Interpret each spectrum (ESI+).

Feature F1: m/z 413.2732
110.069; 4
141.100; 5
157.133; 12 C8H17N2O+
166.087; 3
185.126; 4
229.155; 100 C11H21N2O3+
230.159; 16
245.190; 5 C17H25O+
265.084; 3
273.123; 7
304.143; 4
397.309; 5
413.267; 5
Result: Ion C20H37N4O5+, likely [M+H]+ of C20H36N4O5; structure open. This scan alone may not settle the call. Eluted at 3.7 min.

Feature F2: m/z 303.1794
115.075; 22 C6H11O2+
119.084; 25
121.101; 8 C9H13+
133.101; 9 C10H13+
145.102; 8
159.117; 69 C12H15+
160.119; 9
161.132; 14 C12H17+
163.112; 6 C11H15O+
179.104; 7
185.131; 8
203.143; 100 C14H19O+
204.148; 12
221.154; 36 C14H21O2+ (loss of CH6O4)
231.137; 8 C15H19O2+ (loss of H8O4)
249.149; 12 C15H21O3+ (loss of 3 H2O)
267.159; 8 C15H23O4+ (loss of 2 H2O)
268.163; 6
Result: Ion C15H27O6+, likely [M+H]+ of C15H26O6; structure open. Eluted at 3.7 min.

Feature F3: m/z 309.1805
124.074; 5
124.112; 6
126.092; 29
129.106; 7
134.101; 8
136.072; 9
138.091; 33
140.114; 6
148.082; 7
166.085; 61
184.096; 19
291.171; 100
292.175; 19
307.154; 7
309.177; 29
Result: Low-mass fragments fit 126.092 C7H12NO+, 124.112 C8H14N+. Formula: undetermined. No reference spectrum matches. Eluted at 3.9 min.

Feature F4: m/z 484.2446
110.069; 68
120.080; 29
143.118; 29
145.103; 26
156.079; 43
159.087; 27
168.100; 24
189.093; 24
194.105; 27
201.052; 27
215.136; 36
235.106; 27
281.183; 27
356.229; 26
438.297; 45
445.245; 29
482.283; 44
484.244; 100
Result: Low-mass fragments fit 143.118 C7H15N2O+, 120.080 C8H10N+. Commonly read as 120.080 (phenylalanine immonium), though other structures fit. Formula: undetermined. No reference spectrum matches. Eluted at 3.9 min.

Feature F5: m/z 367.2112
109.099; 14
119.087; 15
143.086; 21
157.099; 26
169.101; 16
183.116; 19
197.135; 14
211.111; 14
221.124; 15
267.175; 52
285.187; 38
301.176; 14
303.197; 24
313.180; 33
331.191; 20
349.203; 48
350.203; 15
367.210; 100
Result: Ion C20H31O6+, likely [M+H]+ of C20H30O6; structure open. Eluted at 4.1 min.

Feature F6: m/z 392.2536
108.080; 4 C7H10N+
120.080; 67 C8H10N+
166.088; 7
180.104; 5
199.181; 19 C11H23N2O+
200.182; 5
227.174; 19
233.165; 80 C14H21N2O+
234.168; 14
235.176; 5
245.186; 26 C12H25N2O3+
246.187; 6
261.159; 100 C15H21N2O2+
262.163; 5
277.157; 4
279.171; 7 C15H23N2O3+
345.187; 7
392.251; 13 precursor
Result: Tentatively Phe-Ile-Leu, CCC(C)C(NC(=O)C(N)Cc1ccccc1)C(=O)NC(CC(C)C)C(=O)O or a related isomer (C21H33N3O4, [M+H]+). Likely class: Polypeptides. Eluted at 4.1 min.

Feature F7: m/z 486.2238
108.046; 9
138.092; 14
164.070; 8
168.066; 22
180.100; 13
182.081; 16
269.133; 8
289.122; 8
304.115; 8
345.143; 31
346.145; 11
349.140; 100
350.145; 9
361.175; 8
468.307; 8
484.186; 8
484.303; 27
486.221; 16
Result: Low-mass fragments fit 168.066 C8H10NO3+, 138.092 C8H12NO+. Formula: undetermined. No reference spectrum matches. Eluted at 4.1 min.

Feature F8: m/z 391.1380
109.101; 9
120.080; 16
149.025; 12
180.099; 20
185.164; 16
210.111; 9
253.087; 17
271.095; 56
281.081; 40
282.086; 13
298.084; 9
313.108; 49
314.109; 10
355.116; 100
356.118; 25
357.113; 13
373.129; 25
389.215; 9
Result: Precursor loses 2 H2O to 355.116. Low-mass fragments fit 109.101 C8H13+. Formula: undetermined. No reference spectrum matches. Eluted at 4.2 min.

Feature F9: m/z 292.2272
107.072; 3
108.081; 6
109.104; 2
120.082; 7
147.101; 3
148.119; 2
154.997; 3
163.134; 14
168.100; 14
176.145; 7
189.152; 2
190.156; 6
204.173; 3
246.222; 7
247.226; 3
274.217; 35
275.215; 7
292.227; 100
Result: Composition C18H30NO2+; not identified further. This scan alone may not settle the call. Eluted at 4.4 min.

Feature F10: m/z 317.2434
198.184; 100 C12H24NO+
199.187; 11
301.153; 5
317.242; 23 precursor
Result: [M+H]+ of C16H32N2O4, probably 2-[2-(decanoylamino)ethyl-(2-hydroxyethyl)amino]acetic acid, CCCCCCCCCC(=O)NCCN(CCO)CC(=O)O. Likely class: Carboxylic acids and derivatives. Eluted at 4.6 min.
Structure candidates for C16H32N2O4 [M+H]+, most likely first: 0.77 2-[2-(decanoylamino)ethyl-(2-hydroxyethyl)amino]acetic acid, CCCCCCCCCC(=O)NCCN(CCO)CC(=O)O | 0.23 none of these

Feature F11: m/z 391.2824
105.069; 18 C8H9+
131.084; 11
133.101; 12 C10H13+
145.101; 19 C11H13+
147.119; 14
159.117; 13 C12H15+
161.134; 11
169.098; 12
213.162; 13
227.178; 14
239.177; 11
337.250; 25
353.245; 18
355.262; 100 C24H35O2+ (loss of 2 H2O)
356.265; 24
372.273; 15
373.272; 91 C24H37O3+ (loss of H2O)
374.274; 12
Result: Composition C24H39O4+; not identified further. Likely class: Steroids and steroid derivatives. This scan alone may not settle the call. Eluted at 4.8 min.

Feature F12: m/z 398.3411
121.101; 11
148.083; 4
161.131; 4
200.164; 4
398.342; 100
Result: Tentative composition C27H44NO+. Eluted at 4.9 min.

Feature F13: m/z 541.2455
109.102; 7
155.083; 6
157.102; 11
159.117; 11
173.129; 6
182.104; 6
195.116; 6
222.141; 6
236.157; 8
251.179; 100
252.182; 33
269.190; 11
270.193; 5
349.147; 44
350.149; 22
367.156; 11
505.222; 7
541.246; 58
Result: Low-mass fragments fit 159.117 C12H15+, 157.102 C12H13+. Formula: undetermined. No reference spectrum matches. Eluted at 5.0 min.

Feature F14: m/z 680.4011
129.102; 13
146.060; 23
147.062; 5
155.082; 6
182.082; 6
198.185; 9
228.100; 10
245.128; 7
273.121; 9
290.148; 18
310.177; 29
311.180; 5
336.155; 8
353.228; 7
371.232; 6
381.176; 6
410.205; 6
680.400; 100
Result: Low-mass fragments fit 129.102 C6H13N2O+. Formula: undetermined. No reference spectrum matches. Eluted at 5.1 min.

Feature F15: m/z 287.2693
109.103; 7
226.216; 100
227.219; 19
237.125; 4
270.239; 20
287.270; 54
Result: Ranked ion formulas (unconfirmed): C16H35N2O2+ (43% of fragment height). Top candidate: [M+H]+ of C16H34N2O2. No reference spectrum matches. Eluted at 5.1 min.

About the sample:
Organism or sample type: Homo sapiens
Acquired on: maXis
Study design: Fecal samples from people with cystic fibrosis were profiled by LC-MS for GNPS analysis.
Material: feces
Clinical group: cystic fibrosis
Study: CF Fecal study
Keywords: cystic fibrosis, fecal
Repository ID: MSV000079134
